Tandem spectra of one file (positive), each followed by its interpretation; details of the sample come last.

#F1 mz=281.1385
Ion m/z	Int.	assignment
147.0806	356	C10H11O+
161.0599	459	C10H9O2+
161.0963	442	C11H13O+
175.1119	437	C12H15O+
189.0548	511
189.0911	343	C12H13O2+
203.1070	625	C13H15O2+
221.0811	999	C12H13O4+
221.1163	518
231.1016	354	C14H15O3+
249.0764	365
249.1128	483	C14H17O4+
263.1287	444	C15H19O4+
281.1388	754	precursor
-> Likely formula C15H20O5 ([M+H]+, ion C15H21O5+). Estimated probability 0.84. Eluted at 237 s.

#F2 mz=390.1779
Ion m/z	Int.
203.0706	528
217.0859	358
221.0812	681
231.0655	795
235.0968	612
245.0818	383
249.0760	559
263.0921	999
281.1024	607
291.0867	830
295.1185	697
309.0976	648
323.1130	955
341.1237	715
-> Reads as metal adduct ion. Estimated probability 0.60. Eluted at 248 s.

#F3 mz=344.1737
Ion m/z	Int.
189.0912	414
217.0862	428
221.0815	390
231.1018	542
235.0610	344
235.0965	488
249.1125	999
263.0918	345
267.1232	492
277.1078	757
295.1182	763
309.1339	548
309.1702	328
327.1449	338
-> Reads as calcium adduct ion (CaC13H31NO5Na+). Estimated probability 0.66. Eluted at 249 s.

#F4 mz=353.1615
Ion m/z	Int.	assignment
91.0549	999	C7H7+
173.0962	508	C12H13O+
201.0913	484	C13H13O2+
215.0701	509
215.1067	633	C14H15O2+
229.1222	528	C15H17O2+
233.0807	636	C13H13O4+
247.0961	501	C14H15O4+
257.1177	544	C16H17O3+
261.0766	717
275.0924	585	C15H15O5+
275.1283	769	C16H19O4+
303.1232	573	C17H19O5+
353.1599	851	precursor
-> Likely formula C18H24O7 ([M+H]+, ion C18H25O7+). Estimated probability 0.86. Eluted at 239 s.

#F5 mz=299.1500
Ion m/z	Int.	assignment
119.0859	371	C9H11+
145.1014	393	C11H13+
147.0807	293	C10H11O+
161.0964	478	C11H13O+
179.1069	533	C11H15O2+
189.0913	999	C12H13O2+
193.0863	379	C11H13O3+
207.0291	631
207.1017	426	C12H15O3+
221.1172	539	C13H17O3+
225.0396	350
239.0550	374
249.1127	403	C14H17O4+
267.1229	625	C14H19O5+
-> Likely formula C15H22O6 ([M+H]+, ion C15H23O6+). Estimated probability 0.88. Eluted at 264 s.

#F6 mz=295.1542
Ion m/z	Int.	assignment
175.0758	284	C11H11O2+
175.1120	191	C12H15O+
189.0913	215	C12H13O2+
203.0706	309
217.1225	350	C14H17O2+
231.0291	999
235.0605	325
235.0965	261	C13H15O4+
235.1327	250	C14H19O3+
245.1179	187	C15H17O3+
263.0558	362
263.0923	191
263.1287	226	C15H19O4+
295.1545	199	precursor
-> The ion is C16H23O5+. Estimated probability 0.96. Eluted at 257 s.

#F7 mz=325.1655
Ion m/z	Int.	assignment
173.0601	507	C11H9O2+
173.0963	547	C12H13O+
187.1122	648	C13H15O+
205.0861	746	C12H13O3+
215.1071	514	C14H15O2+
229.1227	496	C15H17O2+
233.0812	999
233.1171	615	C14H17O3+
247.0968	552	C14H15O4+
247.1335	739	C15H19O3+
265.1067	536	C14H17O5+
275.1289	566	C16H19O4+
293.1028	602
293.1389	551	C16H21O5+
-> Likely formula C17H24O6 ([M+H]+, ion C17H25O6+). Estimated probability 0.80. Eluted at 252 s.

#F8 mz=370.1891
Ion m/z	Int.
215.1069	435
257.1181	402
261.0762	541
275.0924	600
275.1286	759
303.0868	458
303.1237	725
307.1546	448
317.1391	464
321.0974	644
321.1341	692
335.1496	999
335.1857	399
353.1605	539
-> Reads as metal adduct ion. Estimated probability 0.62. Eluted at 246 s.

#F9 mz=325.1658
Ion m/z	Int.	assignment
159.0806	490	C11H11O+
173.0962	470	C12H13O+
187.1122	517	C13H15O+
205.0863	757	C12H13O3+
205.1222	477	C13H17O2+
215.1072	520	C14H15O2+
233.0811	999
233.1172	766	C14H17O3+
247.0973	493	C14H15O4+
247.1334	673	C15H19O3+
265.1070	478	C14H17O5+
275.1285	569	C16H19O4+
293.1026	481
293.1391	508	C16H21O5+
-> Likely formula C17H24O6 ([M+H]+, ion C17H25O6+). Estimated probability 0.81. Eluted at 258 s.

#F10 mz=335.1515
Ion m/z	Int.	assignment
173.0964	293	C12H13O+
215.1073	356	C14H15O2+
229.1219	383	C15H17O2+
243.1012	333	C15H15O3+
243.1376	296	C16H19O2+
257.1175	440	C16H17O3+
257.1535	293	C17H21O2+
275.0930	324	C15H15O5+
275.1295	357	C16H19O4+
303.0881	367
303.1258	356	C17H19O5+
317.1394	334	C18H21O5+
317.1763	340
335.1492	999	precursor
-> Tentative composition C18H23O6+. A better scan would help confirm this. Estimated probability 0.83. Eluted at 257 s.

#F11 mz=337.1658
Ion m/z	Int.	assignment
217.0865	759	C13H13O3+
217.1228	590	C14H17O2+
231.0293	650
231.1017	721	C14H15O3+
245.0807	742
245.1175	737	C15H17O3+
259.0963	619	C15H15O4+
259.1337	750	C16H19O3+
277.1078	715	C15H17O5+
277.1439	583	C16H21O4+
305.1044	615
305.1394	687	C17H21O5+
319.1549	782	C18H23O5+
337.1643	999	precursor
-> Likely formula C18H24O6 ([M+H]+, ion C18H25O6+). Estimated probability 0.88. Eluted at 252 s.

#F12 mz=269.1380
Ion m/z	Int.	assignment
131.0858	675	C10H11+
135.0807	587	C9H11O+
149.0600	648	C9H9O2+
149.0963	773	C10H13O+
163.0755	472	C10H11O2+
177.0550	560
177.0912	999	C11H13O2+
191.1070	827	C12H15O2+
195.1020	401	C11H15O3+
205.0862	431	C12H13O3+
209.0811	658	C11H13O4+
209.1170	590	C12H17O3+
237.0762	483
237.1129	894	C13H17O4+
-> The ion is C14H21O5+. A better scan would help confirm this. Estimated probability 0.98. Eluted at 261 s.

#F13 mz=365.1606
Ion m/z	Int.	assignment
185.0959	438	C13H13O+
189.0910	405	C12H13O2+
199.1120	397	C14H15O+
213.0920	401	C14H13O2+
227.1075	445	C15H15O2+
245.0802	375	C14H13O4+
245.1174	448	C15H17O3+
259.1331	438	C16H19O3+
273.0771	476
273.1133	402	C16H17O4+
287.1296	706	C17H19O4+
333.1353	509	C18H21O6+
347.1876	431
365.1599	999	precursor
-> Likely formula C19H24O7 ([M+H]+, ion C19H25O7+). Estimated probability 0.75. Eluted at 255 s.

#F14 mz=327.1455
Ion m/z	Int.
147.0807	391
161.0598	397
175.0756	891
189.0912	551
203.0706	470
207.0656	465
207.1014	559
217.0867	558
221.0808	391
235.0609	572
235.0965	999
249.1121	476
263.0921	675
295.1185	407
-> Reads as calcium adduct ion (CaC13H28O5Na+). Estimated probability 0.71. Eluted at 258 s.

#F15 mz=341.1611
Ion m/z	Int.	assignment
81.0706	627	C6H9+
109.0653	503	C7H9O+
127.0393	999	C6H7O3+
141.0912	681	C8H13O2+
171.0658	754	C8H11O4+
177.0549	318	C10H9O3+
189.0911	454	C12H13O2+
203.1069	522	C13H15O2+
217.0864	340
231.1017	684	C14H15O3+
249.0755	370
259.0967	498	C15H15O4+
263.1285	523	C15H19O4+
291.1234	434	C16H19O5+
-> Tentative composition C17H25O7+. This ion alone may not settle the call. Estimated probability 0.73. Eluted at 252 s.

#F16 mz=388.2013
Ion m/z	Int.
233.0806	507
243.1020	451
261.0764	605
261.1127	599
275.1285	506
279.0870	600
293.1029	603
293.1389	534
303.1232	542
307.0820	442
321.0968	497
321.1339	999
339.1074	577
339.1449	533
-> No formula scored well. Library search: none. Eluted at 243 s.

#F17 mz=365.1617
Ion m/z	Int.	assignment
135.0808	357	C9H11O+
157.1012	373	C12H13+
227.1072	471	C15H15O2+
231.1022	381	C14H15O3+
245.0805	357	C14H13O4+
245.1174	401	C15H17O3+
273.0762	426
273.1128	421	C16H17O4+
287.1287	559	C17H19O4+
305.1035	385	C16H17O6+
333.1355	393	C18H21O6+
347.1491	452	C19H23O6+
347.1822	376
365.1596	999	precursor
-> Likely formula C19H24O7 ([M+H]+, ion C19H25O7+). Estimated probability 0.78. Eluted at 249 s.

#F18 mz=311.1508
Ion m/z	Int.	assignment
173.0963	588	C12H13O+
191.0705	838	C11H11O3+
205.0862	488	C12H13O3+
205.1225	483	C13H17O2+
219.0655	999
219.1013	576	C13H15O3+
233.0817	560	C13H13O4+
233.1172	849	C14H17O3+
251.0910	629	C13H15O5+
261.1131	494	C15H17O4+
279.0873	488
279.1237	616	C15H19O5+
293.1393	503	C16H21O5+
311.1497	508	precursor
-> Likely formula C16H22O6 ([M+H]+, ion C16H23O6+). Estimated probability 0.96. Eluted at 236 s.

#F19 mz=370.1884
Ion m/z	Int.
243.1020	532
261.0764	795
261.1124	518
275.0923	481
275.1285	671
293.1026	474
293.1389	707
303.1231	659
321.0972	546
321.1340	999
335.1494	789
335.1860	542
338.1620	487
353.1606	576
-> Reads as metal adduct ion. Estimated probability 0.62. Eluted at 258 s.

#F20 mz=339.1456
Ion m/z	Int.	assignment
173.0965	712	C12H13O+
201.0914	860	C13H13O2+
205.0861	601	C12H13O3+
215.1064	692	C14H15O2+
219.0652	741	C12H11O4+
219.1014	753	C13H15O3+
229.0860	785	C14H13O3+
233.0809	596	C13H13O4+
247.0612	831
247.0970	960	C14H15O4+
261.1124	999	C15H17O4+
289.1078	750	C16H17O5+
307.1188	722	C16H19O6+
339.1427	913	precursor
-> Likely formula C17H22O7 ([M+H]+, ion C17H23O7+). Estimated probability 0.86. Eluted at 242 s.

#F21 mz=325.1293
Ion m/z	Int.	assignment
175.0759	615	C11H11O2+
189.0913	854	C12H13O2+
193.0860	493	C11H13O3+
203.1072	505	C13H15O2+
207.0658	659	C11H11O4+
207.1020	592	C12H15O3+
217.0863	827	C13H13O3+
221.0809	581	C12H13O4+
231.1017	481	C14H15O3+
235.0605	892	C12H11O5+
235.0964	801	C13H15O4+
249.1123	999	C14H17O4+
277.1077	605	C15H17O5+
295.1185	483	C15H19O6+
-> Tentative composition C16H21O7+. Estimated probability 0.72. Eluted at 242 s.

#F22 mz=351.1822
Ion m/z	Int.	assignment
157.1015	567	C12H13+
203.1071	560	C13H15O2+
213.0915	560
231.1016	735	C14H15O3+
245.1172	563	C15H17O3+
259.0969	799
259.1334	775	C16H19O3+
273.1489	872	C17H21O3+
291.1237	611	C16H19O5+
301.1438	759	C18H21O4+
319.1180	811
319.1550	592	C18H23O5+
333.1699	789	C19H25O5+
351.1801	999	precursor
-> Likely formula C19H26O6 ([M+H]+, ion C19H27O6+). Estimated probability 0.84. Eluted at 266 s.

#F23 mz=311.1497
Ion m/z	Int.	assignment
163.0758	428	C10H11O2+
173.0962	526	C12H13O+
177.0551	401	C10H9O3+
177.0912	474	C11H13O2+
191.0705	657	C11H11O3+
191.1068	529	C12H15O2+
205.1226	407	C13H17O2+
219.0658	999
219.1013	703	C13H15O3+
233.1173	682	C14H17O3+
251.0914	477	C13H15O5+
252.2325	731
261.1130	511	C15H17O4+
279.1236	520	C15H19O5+
-> Likely formula C16H22O6 ([M+H]+, ion C16H23O6+). Estimated probability 0.94. Eluted at 252 s.

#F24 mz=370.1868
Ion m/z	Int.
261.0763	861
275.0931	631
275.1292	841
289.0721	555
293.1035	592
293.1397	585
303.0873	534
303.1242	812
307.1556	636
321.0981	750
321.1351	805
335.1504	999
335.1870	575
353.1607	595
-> Reads as metal adduct ion. Estimated probability 0.62. Eluted at 253 s.

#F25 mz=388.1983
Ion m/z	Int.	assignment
219.0663	686
233.0816	609
243.1028	575	C15H15O3+
247.0612	595
247.0973	593
261.0766	700
261.1128	999	C15H17O4+
279.0869	908
289.1074	705	C16H17O5+
293.1390	838	C16H21O5+
307.0816	661
321.1341	808	C17H21O6+
339.1078	751
339.1448	951	C17H23O7+
-> Likely formula C18H26O8 ([M+NH4]+, ion C18H30NO8+). Estimated probability 0.76. Eluted at 259 s.

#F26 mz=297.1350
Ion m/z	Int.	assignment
159.0809	458	C11H11O+
163.0754	603	C10H11O2+
177.0549	587	C10H9O3+
177.0912	950	C11H13O2+
187.0756	406	C12H11O2+
191.1070	471	C12H15O2+
205.0494	487
205.0861	864	C12H13O3+
219.1019	999	C13H15O3+
233.0811	436	C13H13O4+
237.1102	632
247.0970	533	C14H15O4+
265.1081	631	C14H17O5+
297.1330	509	precursor
-> Likely formula C15H20O6 ([M+H]+, ion C15H21O6+). Estimated probability 0.81. Eluted at 238 s.

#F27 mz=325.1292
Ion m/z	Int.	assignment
159.0808	570	C11H11O+
187.0754	674	C12H11O2+
205.0861	712	C12H13O3+
215.0709	609	C13H11O3+
219.1013	557	C13H15O3+
229.1225	510	C15H17O2+
233.0803	999	C13H13O4+
233.1166	485
247.0979	784	C14H15O4+
247.1343	634	C15H19O3+
265.1089	675	C14H17O5+
293.1039	632	C15H17O6+
307.1557	583
325.1286	670	precursor
-> Tentative composition C16H21O7+. A better scan would help confirm this. Estimated probability 0.86. Eluted at 237 s.

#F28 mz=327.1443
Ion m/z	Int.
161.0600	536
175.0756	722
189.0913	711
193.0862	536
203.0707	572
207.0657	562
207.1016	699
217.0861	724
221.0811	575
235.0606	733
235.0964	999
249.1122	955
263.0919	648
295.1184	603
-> Reads as calcium adduct ion (CaC13H28O5Na+). Estimated probability 0.71. Eluted at 248 s.

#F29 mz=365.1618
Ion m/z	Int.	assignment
161.0959	350	C11H13O+
173.0962	342	C12H13O+
227.1070	365	C15H15O2+
241.1231	378	C16H17O2+
245.0808	349	C14H13O4+
273.0778	431
273.1134	355	C16H17O4+
287.1285	484	C17H19O4+
301.1439	341	C18H21O4+
305.1402	355	C17H21O5+
315.1242	341	C18H19O5+
347.1491	438	C19H23O6+
347.1870	340
365.1598	999	precursor
-> Likely formula C19H24O7 ([M+H]+, ion C19H25O7+). Estimated probability 0.79. Eluted at 238 s.

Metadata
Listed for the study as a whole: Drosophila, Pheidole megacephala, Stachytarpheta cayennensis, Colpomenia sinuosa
Acquired on: Q Exactive
Sample metadata: material: seawater dissolved organic matter; extract: methanol (100%); latitude and longitude as deposited: 21.64 N, 158.06 W; method: C18 reverse phase, positive mode, Q Exactive
Dataset: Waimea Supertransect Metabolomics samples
